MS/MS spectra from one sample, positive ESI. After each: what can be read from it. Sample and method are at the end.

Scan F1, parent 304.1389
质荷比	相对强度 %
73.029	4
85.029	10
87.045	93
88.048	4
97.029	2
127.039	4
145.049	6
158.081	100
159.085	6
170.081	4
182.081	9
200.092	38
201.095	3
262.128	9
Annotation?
Ion C13H22NO7+, likely [M+H]+ of C13H21NO7; structure open. (p = 0.74). Elutes at 111 s.
Peak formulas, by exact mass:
- 262.128: C11H20NO6+
- 200.092: C9H14NO4+
- 182.081: C9H12NO3+
- 158.081: C7H12NO3+
- 145.049: C6H9O4+
- 87.045: C4H7O2+
- 85.029: C4H5O2+
- 73.029: C3H5O2+

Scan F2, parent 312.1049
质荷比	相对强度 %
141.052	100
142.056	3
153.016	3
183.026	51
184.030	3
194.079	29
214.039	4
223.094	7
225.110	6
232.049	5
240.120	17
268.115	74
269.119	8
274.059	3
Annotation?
Ion C12H19NNaO7+, likely [M+Na]+ of C12H19NO7; structure open. Likely class: Carboxylic acids and derivatives. Another ion of the same compound would help confirm this. (p = 0.72). Elutes at 111 s.
Peak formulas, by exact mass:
- 268.115: C11H19NNaO5+
- 240.120: C10H19NNaO4+
- 225.110: C10H18NaO4+
- 223.094: C10H16NaO4+
- 194.079: C8H13NNaO3+
- 183.026: C6H8NaO5+
- 141.052: C5H10NaO3+

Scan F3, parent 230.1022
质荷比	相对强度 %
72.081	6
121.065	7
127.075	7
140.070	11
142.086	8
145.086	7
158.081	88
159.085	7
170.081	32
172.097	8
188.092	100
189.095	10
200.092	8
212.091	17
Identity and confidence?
Ion C10H16NO5+, likely [M+H]+ of C10H15NO5; structure open. (p = 0.73). Elutes at 112 s.
Peak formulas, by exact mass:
- 212.091: C10H14NO4+
- 200.092: C9H14NO4+
- 188.092: C8H14NO4+
- 172.097: C8H14NO3+
- 170.081: C8H12NO3+
- 158.081: C7H12NO3+
- 145.086: C7H13O3+
- 142.086: C7H12NO2+
- 140.070: C7H10NO2+
- 127.075: C7H11O2+
- 121.065: C8H9O+
- 72.081: C4H10N+

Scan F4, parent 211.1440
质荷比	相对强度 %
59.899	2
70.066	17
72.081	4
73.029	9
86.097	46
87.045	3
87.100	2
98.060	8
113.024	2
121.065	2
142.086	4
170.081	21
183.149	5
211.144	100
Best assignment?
[M+H]+ of C11H18N2O2; probably Cyclo(proline-leucine), CC(C)CC1NC(=O)C2CCCN2C1=O or a near isomer. Likely class: Carboxylic acids and derivatives. (p = 0.81). Elutes at 112 s.
Peak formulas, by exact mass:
- 211.144: C11H19N2O2+ (precursor)
- 183.149: C10H19N2O+
- 142.086: C7H12NO2+
- 121.065: C8H9O+
- 98.060: C5H8NO+
- 87.045: C4H7O2+
- 86.097: C5H12N+
- 73.029: C3H5O2+
- 72.081: C4H10N+
- 70.066: C4H8N+
Candidates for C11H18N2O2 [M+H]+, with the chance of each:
- Cyclo(proline-leucine), CC(C)CC1NC(=O)C2CCCN2C1=O 0.46
- CC(C)C1C(=O)N2CCCC2C(=O)N1C 0.03
- CC(C)C1CC(=O)N2CCCC2C(=O)N1 0.03
- other 0.48

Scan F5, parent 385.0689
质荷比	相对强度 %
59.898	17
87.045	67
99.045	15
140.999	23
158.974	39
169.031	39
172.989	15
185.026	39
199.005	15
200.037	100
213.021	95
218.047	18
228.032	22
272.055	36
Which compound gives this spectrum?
Likely iron adduct ion: FeC14H21N2O7+. (p = 0.69). Elutes at 112 s.

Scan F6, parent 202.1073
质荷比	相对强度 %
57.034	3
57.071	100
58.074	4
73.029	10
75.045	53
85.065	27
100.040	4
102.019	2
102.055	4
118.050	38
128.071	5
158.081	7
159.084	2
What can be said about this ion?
Ion C9H16NO4+, likely [M+H]+ of C9H15NO4; structure open. (p = 0.85). Elutes at 114 s.
Peak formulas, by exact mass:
- 158.081: C7H12NO3+
- 128.071: C6H10NO2+
- 118.050: C4H8NO3+
- 102.055: C4H8NO2+
- 100.040: C4H6NO2+
- 85.065: C5H9O+
- 75.045: C3H7O2+
- 73.029: C3H5O2+
- 57.071: C4H9+

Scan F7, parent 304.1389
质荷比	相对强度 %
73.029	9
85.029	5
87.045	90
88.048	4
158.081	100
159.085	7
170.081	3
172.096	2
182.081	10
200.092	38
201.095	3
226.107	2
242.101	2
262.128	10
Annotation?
Ion C13H22NO7+, likely [M+H]+ of C13H21NO7; structure open. (p = 0.74). Elutes at 114 s.
Peak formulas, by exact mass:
- 262.128: C11H20NO6+
- 200.092: C9H14NO4+
- 182.081: C9H12NO3+
- 158.081: C7H12NO3+
- 87.045: C4H7O2+
- 85.029: C4H5O2+
- 73.029: C3H5O2+

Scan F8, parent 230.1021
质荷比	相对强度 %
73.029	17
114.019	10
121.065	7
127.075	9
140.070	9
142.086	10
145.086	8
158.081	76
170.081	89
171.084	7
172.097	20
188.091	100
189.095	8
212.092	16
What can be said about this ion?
Ion C10H16NO5+, likely [M+H]+ of C10H15NO5; structure open. (p = 0.73). Elutes at 116 s.
Peak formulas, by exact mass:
- 212.092: C10H14NO4+
- 188.091: C8H14NO4+
- 172.097: C8H14NO3+
- 170.081: C8H12NO3+
- 158.081: C7H12NO3+
- 145.086: C7H13O3+
- 142.086: C7H12NO2+
- 140.070: C7H10NO2+
- 127.075: C7H11O2+
- 121.065: C8H9O+
- 114.019: C4H4NO3+
- 73.029: C3H5O2+

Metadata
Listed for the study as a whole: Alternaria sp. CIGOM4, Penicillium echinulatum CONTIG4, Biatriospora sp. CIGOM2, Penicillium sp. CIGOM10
Acquired on: Q Exactive Plus
Material: fungal solid rice culture extract
Extract: methanol-chloroform 1:1, defatted with hexane
Project: SELECTED DEEP SEA SEDIMENT FUNGI CIGOM 20211012
Keywords: marine fungi, deep-sea sediments, metabolomics
MassIVE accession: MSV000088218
